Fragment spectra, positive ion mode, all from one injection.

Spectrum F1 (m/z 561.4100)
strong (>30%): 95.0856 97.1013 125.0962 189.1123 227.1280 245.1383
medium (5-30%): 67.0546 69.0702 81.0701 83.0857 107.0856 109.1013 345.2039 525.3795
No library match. Candidate ion formulas, none certain: C29H57N2O8+, score 0.26. By mass alone: 109.1013 C8H13+, 107.0856 C8H11+, 97.1013 C7H13+, 95.0856 C7H11+, 83.0857 C6H11+, 81.0701 C6H9+, 69.0702 C5H9+, 67.0546 C5H7+. tR 5.2 min.

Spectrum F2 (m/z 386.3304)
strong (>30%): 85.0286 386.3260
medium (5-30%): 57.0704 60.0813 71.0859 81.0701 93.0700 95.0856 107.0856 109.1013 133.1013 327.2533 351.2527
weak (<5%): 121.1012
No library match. No formula scored well. By mass alone: 109.1013 C8H13+, 107.0856 C8H11+, 95.0856 C7H11+, 93.0700 C7H9+, 85.0286 C4H5O2+, 81.0701 C6H9+, 71.0859 C5H11+, 60.0813 C3H10N+. tR 5.2 min.

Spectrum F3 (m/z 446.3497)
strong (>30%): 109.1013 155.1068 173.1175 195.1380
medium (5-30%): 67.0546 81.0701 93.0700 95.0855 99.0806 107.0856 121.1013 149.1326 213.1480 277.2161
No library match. Candidate ion formulas, none certain: C24H48NO6+, score 0.11. By mass alone: 173.1175 C9H17O3+, 149.1326 C11H17+, 109.1013 C8H13+, 107.0856 C8H11+, 95.0855 C7H11+, 93.0700 C7H9+, 81.0701 C6H9+, 67.0546 C5H7+. tR 5.2 min.

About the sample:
Sample origin: Homo sapiens
Mass spectrometer: Q Exactive
Preparation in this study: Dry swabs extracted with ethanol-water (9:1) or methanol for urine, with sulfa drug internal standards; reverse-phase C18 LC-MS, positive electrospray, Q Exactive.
Sample: method: C18 positive ESI, Q Exactive; clinical group: healthy; material: feces; extract: ethanol-water (9:1)
Project: Amerindians UrbanizationGradient
Keywords: feces, urine, skin, urban
